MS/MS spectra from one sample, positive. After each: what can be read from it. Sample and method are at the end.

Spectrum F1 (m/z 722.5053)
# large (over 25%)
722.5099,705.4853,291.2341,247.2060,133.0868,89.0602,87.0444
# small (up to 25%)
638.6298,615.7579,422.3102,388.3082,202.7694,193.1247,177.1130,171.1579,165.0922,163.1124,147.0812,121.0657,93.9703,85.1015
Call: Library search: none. No formula scored well. Fragments with one fitting formula: 89.0602 C4H9O2+, 87.0444 C4H7O2+, 85.1015 C6H13+. Eluted at 2.2 min. Energy setting: 35.

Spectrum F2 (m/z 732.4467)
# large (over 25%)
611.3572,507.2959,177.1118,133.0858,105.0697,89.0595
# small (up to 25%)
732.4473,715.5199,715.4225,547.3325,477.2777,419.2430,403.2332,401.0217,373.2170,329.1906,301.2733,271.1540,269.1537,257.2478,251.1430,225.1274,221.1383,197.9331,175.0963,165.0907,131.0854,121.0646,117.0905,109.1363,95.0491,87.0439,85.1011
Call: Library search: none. No formula scored well. Fragments with one fitting formula: 131.0854 C10H11+, 121.0646 C8H9O+, 105.0697 C8H9+, 89.0595 C4H9O2+, 87.0439 C4H7O2+, 85.1011 C6H13+. The spectrum may be mixed. Eluted at 2.2 min. Energy setting: 35.

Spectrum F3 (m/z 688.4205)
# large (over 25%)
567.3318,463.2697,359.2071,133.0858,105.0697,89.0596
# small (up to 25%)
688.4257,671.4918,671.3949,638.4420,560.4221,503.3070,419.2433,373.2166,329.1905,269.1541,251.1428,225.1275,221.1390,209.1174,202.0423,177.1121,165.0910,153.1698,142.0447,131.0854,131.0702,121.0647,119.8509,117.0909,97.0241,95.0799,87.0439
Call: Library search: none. No formula scored well. Fragments with one fitting formula: 165.0910 C10H13O2+, 131.0854 C10H11+, 121.0647 C8H9O+, 105.0697 C8H9+, 89.0596 C4H9O2+, 87.0439 C4H7O2+. Eluted at 2.2 min. Energy setting: 35.

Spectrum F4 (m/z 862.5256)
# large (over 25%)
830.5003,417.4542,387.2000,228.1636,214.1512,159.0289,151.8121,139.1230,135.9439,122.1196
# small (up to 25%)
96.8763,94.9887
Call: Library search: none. No formula scored well. Precursor loses CH4O to 830.5003. Fragments with one fitting formula: 159.0289 C6H7O5+, 139.1230 C8H15N2+. Eluted at 2.2 min. Energy setting: 35.

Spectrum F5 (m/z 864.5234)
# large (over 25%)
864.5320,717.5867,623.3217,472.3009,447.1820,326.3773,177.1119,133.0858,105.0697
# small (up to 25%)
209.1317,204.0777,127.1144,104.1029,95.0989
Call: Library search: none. No formula scored well. Fragments with one fitting formula: 105.0697 C8H9+. Eluted at 2.2 min. Energy setting: 35.

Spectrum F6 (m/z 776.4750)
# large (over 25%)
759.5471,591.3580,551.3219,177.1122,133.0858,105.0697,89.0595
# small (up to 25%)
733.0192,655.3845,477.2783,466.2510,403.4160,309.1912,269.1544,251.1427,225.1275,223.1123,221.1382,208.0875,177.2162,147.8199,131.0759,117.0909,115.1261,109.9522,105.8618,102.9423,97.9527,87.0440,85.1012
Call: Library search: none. No formula scored well. Fragments with one fitting formula: 117.0909 C6H13O2+, 105.0697 C8H9+, 89.0595 C4H9O2+, 87.0440 C4H7O2+, 85.1012 C6H13+. The spectrum may be mixed. Eluted at 2.2 min. Energy setting: 35.

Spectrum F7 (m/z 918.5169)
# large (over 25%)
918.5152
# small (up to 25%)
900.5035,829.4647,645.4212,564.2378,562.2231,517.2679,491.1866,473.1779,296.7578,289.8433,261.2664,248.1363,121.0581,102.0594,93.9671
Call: [M+Na]+ of C43H73N7O13; a weak lead is Verucopeptin, CCC(C)CC(C)CC(C)C=C(C)C1OC(O)(C(C)(O)C(=O)NC2C(=O)N3NCCCC3C(=O)N(O)CC(=O)N(C)CC(=O)NCC(=O)N(C)CC(=O)OC2C(C)C)CCC1OC or something close to it. This scan alone may not settle the call. Eluted at 2.2 min. Energy setting: 35.
Ranked candidates for C43H73N7O13 [M+Na]+: Verucopeptin, CCC(C)CC(C)CC(C)C=C(C)C1OC(O)(C(C)(O)C(=O)NC2C(=O)N3NCCCC3C(=O)N(O)CC(=O)N(C)CC(=O)NCC(=O)N(C)CC(=O)OC2C(C)C)CCC1OC, p=0.30 | CCC(C)CC(C)CC(C)C=C(C)C(O)C(CCC(=O)C(C)(O)C(=O)N1C(=O)CN(C)C(=O)CNC(=O)CN(C)C(=O)CN(O)C(=O)C2CCCNN2C(=O)C1C(O)C(C)C)OC, p=0.05 | none of these, p=0.65
Peaks: 248.1363 C11H19N3NaO2+ | 517.2679 C29H38N2NaO5+ | 900.5035 C43H71N7NaO12+ loss of H2O | 918.5152 C43H73N7NaO13+ (precursor)

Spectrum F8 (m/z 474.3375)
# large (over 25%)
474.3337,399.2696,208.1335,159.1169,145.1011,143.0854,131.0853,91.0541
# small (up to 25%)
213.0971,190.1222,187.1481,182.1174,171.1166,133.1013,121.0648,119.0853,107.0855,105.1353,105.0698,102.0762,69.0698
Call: Tentatively Phenalamide A2, CC(C=CC=CC=CC=C(C)C(=O)NC(C)CO)=CC(C)C(O)C(C)=CC(C)CCc1ccccc1 (C32H45NO3, [M+H-H2O]+). Eluted at 2.2 min. Energy setting: 35.
Ranked candidates for C32H45NO3 [M+H-H2O]+: Phenalamide A2, CC(C=CC=CC=CC=C(C)C(=O)NC(C)CO)=CC(C)C(O)C(C)=CC(C)CCc1ccccc1, p=0.66 | none of these, p=0.34
Peaks: 69.0698 C5H9+ | 91.0541 C7H7+ | 105.0698 C8H9+ | 107.0855 C8H11+ | 119.0853 C9H11+ | 121.0648 C8H9O+ | 131.0853 C10H11+ | 143.0854 C11H11+ | 145.1011 C11H13+ | 159.1169 C12H15+ | 171.1166 C13H15+ | 182.1174 C10H16NO2+ | 187.1481 C14H19+ | 190.1222 C12H16NO+ | 208.1335 C12H18NO2+ | 399.2696 C29H35O+ loss of C3H9NO | 474.3337 C32H44NO2+ (precursor)

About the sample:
Source: Homo sapiens
Acquired on: Obitrap ID-X Tribrid
This injection: material: tibial bone; clinical group: deceased body donor; time: 834 days post-mortem; method: reversed-phase C18, positive ESI, lipidomics; decomposition stage: Skeletonised
Study: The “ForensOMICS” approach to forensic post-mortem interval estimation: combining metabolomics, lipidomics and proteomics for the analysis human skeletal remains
